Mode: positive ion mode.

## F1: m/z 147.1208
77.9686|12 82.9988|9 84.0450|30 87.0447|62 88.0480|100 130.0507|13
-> Composition C7H16NO2+; not identified further. The selected precursor is its M+1 isotope peak.
